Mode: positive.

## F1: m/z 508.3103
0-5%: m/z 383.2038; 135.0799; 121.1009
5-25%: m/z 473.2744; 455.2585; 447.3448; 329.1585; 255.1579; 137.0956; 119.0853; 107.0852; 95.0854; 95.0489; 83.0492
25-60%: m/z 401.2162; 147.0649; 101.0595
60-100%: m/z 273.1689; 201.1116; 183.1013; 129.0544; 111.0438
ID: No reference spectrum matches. Formula: undetermined. Small ions: 147.0649 C6H11O4+, 129.0544 C6H9O3+, 111.0438 C6H7O2+. Observed at 496 s.

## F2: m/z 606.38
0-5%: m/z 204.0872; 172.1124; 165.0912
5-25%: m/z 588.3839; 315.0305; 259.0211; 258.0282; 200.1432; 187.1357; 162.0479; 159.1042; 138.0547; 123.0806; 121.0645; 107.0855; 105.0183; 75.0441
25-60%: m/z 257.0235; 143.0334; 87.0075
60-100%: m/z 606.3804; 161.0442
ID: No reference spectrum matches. Formula: undetermined. Small ions: 161.0442 C6H9O5+, 138.0547 C7H8NO2+, 87.0075 C3H3O3+. Observed at 503 s.

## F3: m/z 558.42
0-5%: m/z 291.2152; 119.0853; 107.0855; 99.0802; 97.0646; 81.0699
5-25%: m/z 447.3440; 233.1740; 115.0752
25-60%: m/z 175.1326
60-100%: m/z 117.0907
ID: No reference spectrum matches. Formula: undetermined. Small ions: 117.0907 C6H13O2+, 115.0752 C6H11O2+. Observed at 503 s.

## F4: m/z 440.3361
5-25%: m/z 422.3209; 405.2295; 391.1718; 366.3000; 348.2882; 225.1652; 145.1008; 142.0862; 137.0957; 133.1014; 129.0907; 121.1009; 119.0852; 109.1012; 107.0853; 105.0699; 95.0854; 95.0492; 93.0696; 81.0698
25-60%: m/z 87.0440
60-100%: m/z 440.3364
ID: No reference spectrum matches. Formula: undetermined. Small ions: 137.0957 C9H13O+, 129.0907 C7H13O2+, 87.0440 C4H7O2+. Observed at 488 s.

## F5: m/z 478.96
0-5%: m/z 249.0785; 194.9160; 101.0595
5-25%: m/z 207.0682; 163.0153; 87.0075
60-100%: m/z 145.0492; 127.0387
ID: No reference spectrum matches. Formula: undetermined. Small ions: 127.0387 C6H7O3+, 87.0075 C3H3O3+. Observed at 502 s.

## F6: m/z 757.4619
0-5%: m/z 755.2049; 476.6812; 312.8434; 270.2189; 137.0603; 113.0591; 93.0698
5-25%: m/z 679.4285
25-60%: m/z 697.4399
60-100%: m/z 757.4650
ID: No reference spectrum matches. Formula: undetermined. Small ions: 93.0698 C7H9+. Observed at 506 s.

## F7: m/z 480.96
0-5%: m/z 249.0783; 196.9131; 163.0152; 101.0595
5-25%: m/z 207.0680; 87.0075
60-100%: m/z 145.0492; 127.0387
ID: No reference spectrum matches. Formula: undetermined. Small ions: 127.0387 C6H7O3+, 87.0075 C3H3O3+. Observed at 500 s.

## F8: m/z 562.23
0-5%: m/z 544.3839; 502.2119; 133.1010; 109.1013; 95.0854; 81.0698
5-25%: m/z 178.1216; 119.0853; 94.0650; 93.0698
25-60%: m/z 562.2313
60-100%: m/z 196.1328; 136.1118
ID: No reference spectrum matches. Formula: undetermined. Small ions: 136.1118 C9H14N+, 94.0650 C6H8N+, 93.0698 C7H9+. Observed at 497 s.

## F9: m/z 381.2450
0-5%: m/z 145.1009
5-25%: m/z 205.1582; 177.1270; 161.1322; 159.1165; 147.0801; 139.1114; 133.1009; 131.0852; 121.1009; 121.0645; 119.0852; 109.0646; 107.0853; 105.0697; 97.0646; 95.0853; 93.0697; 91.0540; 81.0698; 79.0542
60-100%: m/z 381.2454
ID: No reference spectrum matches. Formula: undetermined. Small ions: 121.1009 C9H13+, 93.0697 C7H9+, 81.0698 C6H9+. Observed at 492 s.

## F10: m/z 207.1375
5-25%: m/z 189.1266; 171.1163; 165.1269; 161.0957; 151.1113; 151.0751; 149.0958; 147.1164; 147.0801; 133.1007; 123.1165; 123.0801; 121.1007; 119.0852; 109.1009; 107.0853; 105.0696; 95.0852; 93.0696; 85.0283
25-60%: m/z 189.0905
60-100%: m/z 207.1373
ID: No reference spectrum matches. Formula: undetermined. Small ions: 149.0958 C10H13O+, 147.1164 C11H15+, 119.0852 C9H11+. Observed at 501 s.

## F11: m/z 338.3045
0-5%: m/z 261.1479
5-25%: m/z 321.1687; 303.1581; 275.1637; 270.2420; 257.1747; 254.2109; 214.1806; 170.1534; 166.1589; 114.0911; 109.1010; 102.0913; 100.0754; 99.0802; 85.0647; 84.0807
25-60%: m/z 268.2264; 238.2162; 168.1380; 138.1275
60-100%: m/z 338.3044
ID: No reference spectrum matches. Formula: undetermined. Small ions: 168.1380 C10H18NO+, 138.1275 C9H16N+, 84.0807 C5H10N+. Often a marker: 84.0807 (lysine or pipecolate immonium); isomers are possible. Observed at 495 s.

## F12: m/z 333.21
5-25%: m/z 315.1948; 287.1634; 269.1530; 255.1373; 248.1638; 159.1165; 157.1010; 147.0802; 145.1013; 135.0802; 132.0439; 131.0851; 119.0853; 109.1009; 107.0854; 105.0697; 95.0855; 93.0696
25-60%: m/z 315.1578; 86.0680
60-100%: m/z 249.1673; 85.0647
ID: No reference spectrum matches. Formula: undetermined. Small ions: 109.1009 C8H13+, 107.0854 C8H11+, 85.0647 C5H9O+. Observed at 496 s.

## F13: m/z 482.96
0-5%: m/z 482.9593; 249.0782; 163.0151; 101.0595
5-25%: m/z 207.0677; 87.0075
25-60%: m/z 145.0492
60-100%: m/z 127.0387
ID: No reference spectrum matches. Formula: undetermined. Small ions: 127.0387 C6H7O3+, 87.0075 C3H3O3+. Observed at 502 s.

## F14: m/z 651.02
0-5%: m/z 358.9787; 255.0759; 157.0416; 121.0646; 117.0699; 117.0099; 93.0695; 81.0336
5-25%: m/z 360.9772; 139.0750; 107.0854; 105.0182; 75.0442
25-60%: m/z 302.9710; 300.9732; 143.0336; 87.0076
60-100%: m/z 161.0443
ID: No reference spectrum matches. Formula: undetermined. Small ions: 161.0443 C6H9O5+, 87.0076 C3H3O3+, 75.0442 C3H7O2+. Observed at 506 s.

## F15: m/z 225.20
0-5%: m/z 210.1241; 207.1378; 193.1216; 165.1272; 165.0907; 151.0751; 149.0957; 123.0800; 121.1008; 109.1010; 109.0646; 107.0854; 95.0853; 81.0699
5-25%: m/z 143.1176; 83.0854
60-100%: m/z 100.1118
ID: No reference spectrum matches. Formula: undetermined. Observed at 506 s.

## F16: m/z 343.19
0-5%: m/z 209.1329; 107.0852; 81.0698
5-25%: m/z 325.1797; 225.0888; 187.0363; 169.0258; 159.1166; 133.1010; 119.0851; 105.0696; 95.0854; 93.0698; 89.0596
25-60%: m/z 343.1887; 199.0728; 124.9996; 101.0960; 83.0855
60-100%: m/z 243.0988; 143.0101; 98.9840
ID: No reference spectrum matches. Formula: undetermined. Small ions: 101.0960 C6H13O+, 89.0596 C4H9O2+, 83.0855 C6H11+. Observed at 488 s.

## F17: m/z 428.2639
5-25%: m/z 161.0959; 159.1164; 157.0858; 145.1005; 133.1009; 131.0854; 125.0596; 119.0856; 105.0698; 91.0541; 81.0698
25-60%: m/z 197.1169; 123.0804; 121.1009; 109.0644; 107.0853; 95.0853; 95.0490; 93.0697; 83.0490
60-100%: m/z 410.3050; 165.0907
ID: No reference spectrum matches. Formula: undetermined. Small ions: 109.0644 C7H9O+, 95.0853 C7H11+, 95.0490 C6H7O+. Observed at 507 s.

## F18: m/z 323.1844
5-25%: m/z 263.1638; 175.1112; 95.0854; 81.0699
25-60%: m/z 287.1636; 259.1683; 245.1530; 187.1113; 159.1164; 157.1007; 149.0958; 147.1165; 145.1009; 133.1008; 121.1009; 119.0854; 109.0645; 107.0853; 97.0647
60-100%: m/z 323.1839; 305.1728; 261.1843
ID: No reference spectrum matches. Formula: undetermined. Small ions: 159.1164 C12H15+, 119.0854 C9H11+, 107.0853 C8H11+. Observed at 493 s.

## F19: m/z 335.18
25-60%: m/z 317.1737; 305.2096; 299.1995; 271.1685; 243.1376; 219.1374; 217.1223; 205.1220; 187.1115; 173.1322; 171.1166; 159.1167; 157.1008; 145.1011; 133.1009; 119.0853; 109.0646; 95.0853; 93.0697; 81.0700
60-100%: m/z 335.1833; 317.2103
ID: Reads as calcium adduct ion (CaC14H33NO3S+). Estimated probability 0.54. Observed at 481 s.

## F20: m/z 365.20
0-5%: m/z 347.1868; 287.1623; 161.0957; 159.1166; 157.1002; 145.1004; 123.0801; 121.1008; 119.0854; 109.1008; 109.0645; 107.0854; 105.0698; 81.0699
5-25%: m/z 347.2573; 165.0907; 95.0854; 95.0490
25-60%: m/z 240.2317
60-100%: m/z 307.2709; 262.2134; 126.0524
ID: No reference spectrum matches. Formula: undetermined. Small ions: 95.0854 C7H11+, 95.0490 C6H7O+. Observed at 510 s.

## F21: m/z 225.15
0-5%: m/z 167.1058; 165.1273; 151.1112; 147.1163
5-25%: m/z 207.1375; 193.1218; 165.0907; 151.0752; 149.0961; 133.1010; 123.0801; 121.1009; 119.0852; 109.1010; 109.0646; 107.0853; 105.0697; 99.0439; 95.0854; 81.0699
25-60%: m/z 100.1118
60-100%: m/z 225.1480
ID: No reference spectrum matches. Formula: undetermined. Small ions: 123.0801 C8H11O+, 121.1009 C9H13+, 107.0853 C8H11+. Observed at 508 s.

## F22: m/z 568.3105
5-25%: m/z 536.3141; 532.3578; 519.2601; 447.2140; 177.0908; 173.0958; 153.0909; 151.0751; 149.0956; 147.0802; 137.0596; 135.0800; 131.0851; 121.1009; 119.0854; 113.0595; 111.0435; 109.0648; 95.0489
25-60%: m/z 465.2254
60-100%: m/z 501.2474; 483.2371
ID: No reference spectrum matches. Formula: undetermined. Small ions: 121.1009 C9H13+, 109.0648 C7H9O+, 95.0489 C6H7O+. Observed at 511 s.
